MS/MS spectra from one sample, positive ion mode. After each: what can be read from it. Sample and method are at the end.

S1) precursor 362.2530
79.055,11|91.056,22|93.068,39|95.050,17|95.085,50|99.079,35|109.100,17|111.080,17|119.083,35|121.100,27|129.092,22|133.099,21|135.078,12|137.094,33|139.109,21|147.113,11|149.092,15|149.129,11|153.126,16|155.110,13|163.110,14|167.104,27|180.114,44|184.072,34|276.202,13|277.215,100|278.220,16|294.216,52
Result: Small ions: 111.080 C7H11O+, 95.085 C7H11+. Candidate ion formulas, none certain: C18H36NO6+ (45% of fragment height). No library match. Eluted at 210 s.

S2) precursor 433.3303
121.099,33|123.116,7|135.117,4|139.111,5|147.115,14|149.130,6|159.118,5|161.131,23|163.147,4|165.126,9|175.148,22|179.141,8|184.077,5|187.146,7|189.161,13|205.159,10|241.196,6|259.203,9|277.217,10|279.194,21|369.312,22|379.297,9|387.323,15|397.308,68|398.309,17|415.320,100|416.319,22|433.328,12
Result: Precursor loses 2 H2O to 397.308, CH2O2 to 387.323, CH2O2 + H2O to 369.312. Ion formula C27H45O4+; adduct and structure open. A better scan would help confirm this. Eluted at 213 s.

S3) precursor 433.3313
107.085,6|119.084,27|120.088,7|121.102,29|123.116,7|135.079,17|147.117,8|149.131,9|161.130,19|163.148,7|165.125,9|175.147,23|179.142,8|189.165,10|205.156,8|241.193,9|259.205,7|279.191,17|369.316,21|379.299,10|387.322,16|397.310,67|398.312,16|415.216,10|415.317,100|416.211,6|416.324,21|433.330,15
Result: Precursor loses 2 H2O to 397.310, 3 H2O to 379.299. Ion formula C27H45O4+; adduct and structure open. A better scan would help confirm this. Eluted at 219 s.

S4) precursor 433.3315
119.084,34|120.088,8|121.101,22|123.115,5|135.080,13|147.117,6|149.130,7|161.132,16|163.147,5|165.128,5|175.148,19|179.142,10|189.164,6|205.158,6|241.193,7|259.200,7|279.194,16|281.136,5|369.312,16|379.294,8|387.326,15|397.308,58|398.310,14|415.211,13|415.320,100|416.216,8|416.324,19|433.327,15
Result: Precursor loses H2O to 415.320, 2 H2O to 397.308, CH2O2 to 387.326. Ion formula C27H45O4+; adduct and structure open. Eluted at 219 s.

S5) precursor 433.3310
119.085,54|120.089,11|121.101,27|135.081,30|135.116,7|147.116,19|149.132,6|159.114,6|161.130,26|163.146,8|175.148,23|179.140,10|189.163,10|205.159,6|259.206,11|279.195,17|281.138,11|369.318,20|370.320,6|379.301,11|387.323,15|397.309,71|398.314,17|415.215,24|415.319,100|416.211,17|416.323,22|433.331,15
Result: Precursor loses H2O to 415.319, 2 H2O to 397.309, CH2O2 to 387.323. Ion formula C27H45O4+; adduct and structure open. Eluted at 221 s.

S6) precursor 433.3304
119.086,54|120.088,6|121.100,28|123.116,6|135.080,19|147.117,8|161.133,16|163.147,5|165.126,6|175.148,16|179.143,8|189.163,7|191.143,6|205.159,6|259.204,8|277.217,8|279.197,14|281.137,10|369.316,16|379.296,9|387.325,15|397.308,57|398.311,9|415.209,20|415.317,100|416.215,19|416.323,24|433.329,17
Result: Precursor loses H2O to 415.317, 2 H2O to 397.308. Ion formula C27H45O4+; adduct and structure open. A better scan would help confirm this. Eluted at 221 s.

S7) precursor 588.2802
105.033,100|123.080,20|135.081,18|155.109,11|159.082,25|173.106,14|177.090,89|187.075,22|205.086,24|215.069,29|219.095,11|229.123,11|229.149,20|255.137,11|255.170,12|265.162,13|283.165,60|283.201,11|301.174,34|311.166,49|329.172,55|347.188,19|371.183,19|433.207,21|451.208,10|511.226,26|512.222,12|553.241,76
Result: Precursor loses H2O + NH3 to 553.241. Small ions: 173.106 C11H13N2+, 123.080 C8H11O+. Formula: undetermined. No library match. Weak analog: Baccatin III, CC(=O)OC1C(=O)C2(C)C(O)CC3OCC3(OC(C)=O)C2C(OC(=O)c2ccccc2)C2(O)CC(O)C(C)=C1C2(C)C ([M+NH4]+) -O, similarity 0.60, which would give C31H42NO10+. Eluted at 222 s.

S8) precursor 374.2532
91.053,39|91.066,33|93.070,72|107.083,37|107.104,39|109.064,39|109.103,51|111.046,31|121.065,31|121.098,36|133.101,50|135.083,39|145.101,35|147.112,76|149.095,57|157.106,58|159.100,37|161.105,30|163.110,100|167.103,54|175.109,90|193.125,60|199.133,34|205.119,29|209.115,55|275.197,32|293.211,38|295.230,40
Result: Ion formula probably C19H36NO6+. Much of the strong signal is not assigned to this ion. Eluted at 224 s.

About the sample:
Organism: Euphorbia acanthothamnos
Instrument: maXis
Study design: Pooled ethyl acetate extracts of 43 Euphorbia species from a botanical garden greenhouse were profiled by LC-MS/MS to compare specialized metabolite diversity across species and subgeneric clades. The design is a species survey with one pooled extract per species.
Material: whole plant, pooled specimens
Method: LC-MS/MS reverse phase C18, ESI positive, qTOF maXis II
Setting: botanical garden greenhouse
Extract: ethyl acetate then acetonitrile
Study: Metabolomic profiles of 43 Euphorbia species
